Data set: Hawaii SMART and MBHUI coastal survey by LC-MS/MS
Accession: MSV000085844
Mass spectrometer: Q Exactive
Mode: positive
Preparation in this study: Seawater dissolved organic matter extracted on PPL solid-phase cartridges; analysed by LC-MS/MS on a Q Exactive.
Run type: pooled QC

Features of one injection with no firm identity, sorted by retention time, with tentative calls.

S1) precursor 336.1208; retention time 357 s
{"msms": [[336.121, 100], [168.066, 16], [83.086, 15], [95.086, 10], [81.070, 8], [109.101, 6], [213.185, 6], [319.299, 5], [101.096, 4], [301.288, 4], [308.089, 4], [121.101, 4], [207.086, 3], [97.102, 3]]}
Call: Fragments with one fitting formula: 168.066 C8H10NO3+, 121.101 C9H13+, 109.101 C8H13+, 101.096 C6H13O+, 97.102 C7H13+, 95.086 C7H11+, 83.086 C6H11+, 81.070 C6H9+. Formula candidates: C14H23ClNO6+ (score 0.08, explains 81%). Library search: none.

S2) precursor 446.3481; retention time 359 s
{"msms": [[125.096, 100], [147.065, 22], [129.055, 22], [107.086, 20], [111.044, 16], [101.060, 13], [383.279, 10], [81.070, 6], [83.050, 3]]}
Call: Ion C24H48NO6+, likely [M+NH4]+ of C24H44O6; structure open. Class: Fatty Acyls. Confidence 0.76.
Peak assignments: 81.070 C6H9+ | 101.060 C5H9O2+ | 107.086 C8H11+ | 111.044 C6H7O2+ | 125.096 C8H13O+ | 129.055 C6H9O3+ | 147.065 C6H11O4+ | 383.279 C22H39O5+ (C2H9NO lost)

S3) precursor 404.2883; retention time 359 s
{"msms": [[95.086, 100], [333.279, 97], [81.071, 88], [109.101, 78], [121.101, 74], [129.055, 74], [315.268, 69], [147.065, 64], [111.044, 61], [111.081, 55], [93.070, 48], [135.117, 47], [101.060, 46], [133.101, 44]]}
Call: Fragments with one fitting formula: 135.117 C10H15+, 133.101 C10H13+, 129.055 C6H9O3+, 121.101 C9H13+, 111.081 C7H11O+, 111.044 C6H7O2+, 109.101 C8H13+, 101.060 C5H9O2+, 95.086 C7H11+, 93.070 C7H9+, 81.071 C6H9+. No confident formula. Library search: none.
